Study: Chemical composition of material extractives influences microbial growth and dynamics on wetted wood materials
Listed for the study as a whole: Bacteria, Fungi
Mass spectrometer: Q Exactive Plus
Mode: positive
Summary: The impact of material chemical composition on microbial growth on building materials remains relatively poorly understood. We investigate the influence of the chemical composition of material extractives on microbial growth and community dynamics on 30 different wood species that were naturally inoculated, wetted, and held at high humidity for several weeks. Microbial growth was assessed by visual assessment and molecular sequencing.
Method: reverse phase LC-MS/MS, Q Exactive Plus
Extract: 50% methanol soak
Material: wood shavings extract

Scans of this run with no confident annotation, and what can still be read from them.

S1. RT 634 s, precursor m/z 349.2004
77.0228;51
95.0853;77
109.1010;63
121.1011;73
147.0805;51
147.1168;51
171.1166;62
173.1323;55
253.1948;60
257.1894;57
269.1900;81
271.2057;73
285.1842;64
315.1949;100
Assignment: Composition C20H29O5+; not identified further.
Peaks:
- 77.0228 C2H5O3+
- 95.0853 C7H11+
- 109.1010 C8H13+
- 121.1011 C9H13+
- 147.0805 C10H11O+
- 147.1168 C11H15+
- 171.1166 C13H15+ loss of C7H14O5
- 173.1323 C13H17+ loss of C7H12O5
- 253.1948 C19H25+ loss of CH4O5
- 257.1894 C18H25O+ loss of C2H4O4
- 269.1900 C19H25O+ loss of CH4O4
- 271.2057 C19H27O+ loss of CH2O4
- 285.1842 C19H25O2+ loss of CH2O2 + H2O

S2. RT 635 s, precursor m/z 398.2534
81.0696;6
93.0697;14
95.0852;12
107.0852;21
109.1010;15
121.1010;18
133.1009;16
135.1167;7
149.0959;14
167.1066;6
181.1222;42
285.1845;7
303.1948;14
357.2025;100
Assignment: Composition C21H36NO6+; not identified further. This ion alone may not settle the call.
Peaks:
- 81.0696 C6H9+
- 93.0697 C7H9+
- 95.0852 C7H11+
- 107.0852 C8H11+
- 109.1010 C8H13+
- 121.1010 C9H13+
- 133.1009 C10H13+
- 135.1167 C10H15+
- 149.0959 C10H13O+
- 167.1066 C10H15O2+
- 181.1222 C11H17O2+
- 285.1845 C19H25O2+ loss of C2H11NO4
- 303.1948 C19H27O3+ loss of C2H9NO3

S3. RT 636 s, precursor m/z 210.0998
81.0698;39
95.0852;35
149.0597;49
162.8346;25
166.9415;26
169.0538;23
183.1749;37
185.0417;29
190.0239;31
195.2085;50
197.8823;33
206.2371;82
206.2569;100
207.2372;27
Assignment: Small ions: 81.0698 C6H9+.

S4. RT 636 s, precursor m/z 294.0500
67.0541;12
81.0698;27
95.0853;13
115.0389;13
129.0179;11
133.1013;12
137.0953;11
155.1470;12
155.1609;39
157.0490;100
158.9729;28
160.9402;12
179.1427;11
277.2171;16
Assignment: Small ions: 115.0389 C5H7O3+, 81.0698 C6H9+, 67.0541 C5H7+.

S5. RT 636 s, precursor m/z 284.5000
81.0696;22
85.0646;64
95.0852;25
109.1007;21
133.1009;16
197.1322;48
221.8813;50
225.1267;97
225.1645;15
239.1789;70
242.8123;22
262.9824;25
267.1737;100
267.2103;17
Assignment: Small ions: 81.0696 C6H9+.

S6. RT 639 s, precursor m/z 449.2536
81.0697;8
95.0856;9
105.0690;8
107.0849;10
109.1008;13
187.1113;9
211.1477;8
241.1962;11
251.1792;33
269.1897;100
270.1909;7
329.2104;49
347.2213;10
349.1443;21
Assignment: Best ion formula, uncertain: C25H37O7+.
Peaks:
- 81.0697 C6H9+
- 95.0856 C7H11+
- 105.0690 C8H9+
- 107.0849 C8H11+
- 109.1008 C8H13+
- 187.1113 C13H15O+
- 211.1477 C16H19+
- 251.1792 C19H23+ loss of C6H14O7
- 269.1897 C19H25O+ loss of C6H12O6
- 329.2104 C21H29O3+ loss of C4H8O4
- 347.2213 C21H31O4+ loss of C4H6O3

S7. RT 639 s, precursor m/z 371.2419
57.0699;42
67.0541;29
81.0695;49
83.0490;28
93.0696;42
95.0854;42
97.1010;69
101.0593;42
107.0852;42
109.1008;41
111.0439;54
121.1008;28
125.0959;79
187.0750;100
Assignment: Best ion formula, uncertain: C20H35O6+.
Peaks:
- 57.0699 C4H9+
- 67.0541 C5H7+
- 81.0695 C6H9+
- 83.0490 C5H7O+
- 93.0696 C7H9+
- 95.0854 C7H11+
- 97.1010 C7H13+
- 101.0593 C5H9O2+
- 107.0852 C8H11+
- 109.1008 C8H13+
- 111.0439 C6H7O2+
- 121.1008 C9H13+
- 125.0959 C8H13O+
- 187.0750 C12H11O2+ loss of C8H24O4

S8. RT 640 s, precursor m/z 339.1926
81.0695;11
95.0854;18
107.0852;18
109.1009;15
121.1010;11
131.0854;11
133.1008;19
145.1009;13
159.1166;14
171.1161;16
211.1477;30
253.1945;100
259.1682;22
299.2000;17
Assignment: Best ion formula, uncertain: C20H28NaO3+.
Candidates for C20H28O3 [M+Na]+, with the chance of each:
- CC(C)c1ccc2c(c1)C(O)CC1C(C)(C(=O)O)CCCC21C: 0.11
- something else: 0.89
Peaks:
- 81.0695 C6H9+
- 95.0854 C7H11+
- 107.0852 C8H11+
- 109.1009 C8H13+
- 121.1010 C9H13+
- 131.0854 C10H11+
- 133.1008 C10H13+
- 145.1009 C11H13+ loss of C9H15NaO3
- 159.1166 C12H15+ loss of C8H13NaO3
- 171.1161 C13H15+ loss of C7H13NaO3
- 211.1477 C16H19+ loss of C4H9NaO3
- 253.1945 C19H25+ loss of CH3NaO3
- 259.1682 C17H23O2+ loss of C3H5NaO
- 299.2000 C20H27O2+ loss of HNaO

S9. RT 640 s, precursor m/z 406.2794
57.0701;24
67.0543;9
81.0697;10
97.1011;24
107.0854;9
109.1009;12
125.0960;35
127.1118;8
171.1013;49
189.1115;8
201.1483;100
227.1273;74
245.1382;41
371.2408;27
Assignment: Best ion formula, uncertain: C20H40NO7+.
Peaks:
- 57.0701 C4H9+
- 67.0543 C5H7+
- 81.0697 C6H9+
- 97.1011 C7H13+
- 107.0854 C8H11+
- 109.1009 C8H13+
- 125.0960 C8H13O+
- 127.1118 C8H15O+
- 171.1013 C9H15O3+
- 189.1115 C9H17O4+
- 201.1483 C11H21O3+
- 245.1382 C12H21O5+ loss of C8H19NO2

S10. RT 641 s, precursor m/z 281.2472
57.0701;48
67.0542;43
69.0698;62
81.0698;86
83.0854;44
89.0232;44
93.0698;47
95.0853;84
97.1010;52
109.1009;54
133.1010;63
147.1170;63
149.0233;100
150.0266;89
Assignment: Composition C18H33O2+; not identified further.
Peaks:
- 57.0701 C4H9+
- 67.0542 C5H7+
- 69.0698 C5H9+
- 81.0698 C6H9+
- 83.0854 C6H11+ loss of C12H22O2
- 93.0698 C7H9+ loss of C11H24O2
- 95.0853 C7H11+ loss of C11H22O2
- 97.1010 C7H13+ loss of C11H20O2
- 109.1009 C8H13+ loss of C10H20O2
- 133.1010 C10H13+ loss of C8H20O2
- 147.1170 C11H15+ loss of C7H18O2

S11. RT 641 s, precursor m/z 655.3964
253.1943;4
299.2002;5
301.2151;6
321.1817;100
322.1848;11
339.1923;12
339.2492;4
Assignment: Best ion formula, uncertain: C40H56NaO6+.
Peaks:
- 253.1943 C19H25+
- 299.2002 C20H27O2+
- 301.2151 C20H29O2+
- 321.1817 C20H26NaO2+
- 339.1923 C20H28NaO3+
- 339.2492 C18H36NaO4+

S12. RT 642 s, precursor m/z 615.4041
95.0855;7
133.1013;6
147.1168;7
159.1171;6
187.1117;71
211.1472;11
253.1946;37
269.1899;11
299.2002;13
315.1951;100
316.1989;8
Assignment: Small ions: 159.1171 C12H15+, 147.1168 C11H15+, 133.1013 C10H13+, 95.0855 C7H11+. Tentative formulas, best first: C32H59N2O7S+ (score 0.13, explains 100%).

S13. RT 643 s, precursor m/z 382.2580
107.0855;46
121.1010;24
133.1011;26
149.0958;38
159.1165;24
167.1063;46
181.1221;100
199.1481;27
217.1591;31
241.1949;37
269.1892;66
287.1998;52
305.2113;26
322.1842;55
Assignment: Best ion formula, uncertain: C21H36NO5+.
Peaks:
- 107.0855 C8H11+
- 121.1010 C9H13+
- 133.1011 C10H13+
- 149.0958 C10H13O+
- 159.1165 C12H15+
- 167.1063 C10H15O2+
- 181.1221 C11H17O2+
- 199.1481 C15H19+ loss of C6H17NO5
- 217.1591 C15H21O+ loss of C6H15NO4
- 241.1949 C18H25+ loss of C3H11NO5
- 269.1892 C19H25O+ loss of C2H11NO4
- 287.1998 C19H27O2+ loss of C2H9NO3
- 305.2113 C19H29O3+ loss of C2H7NO2

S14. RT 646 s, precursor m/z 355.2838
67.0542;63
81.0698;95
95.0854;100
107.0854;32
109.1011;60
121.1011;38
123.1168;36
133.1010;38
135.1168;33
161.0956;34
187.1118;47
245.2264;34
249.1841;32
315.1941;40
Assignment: C21H39O4+; most likely C21H38O4 as [M+H]+. No structure assigned.
Peaks:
- 67.0542 C5H7+
- 81.0698 C6H9+
- 95.0854 C7H11+
- 107.0854 C8H11+
- 109.1011 C8H13+
- 121.1011 C9H13+
- 123.1168 C9H15+
- 133.1010 C10H13+
- 135.1168 C10H15+
- 161.0956 C11H13O+ loss of C10H26O3
- 187.1118 C13H15O+ loss of C8H24O3
- 245.2264 C18H29+ loss of C3H10O4

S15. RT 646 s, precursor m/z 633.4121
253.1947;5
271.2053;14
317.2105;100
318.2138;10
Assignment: Best ion formula, uncertain: C40H57O6+.
Peaks:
- 253.1947 C19H25+
- 271.2053 C19H27O+
- 317.2105 C20H29O3+
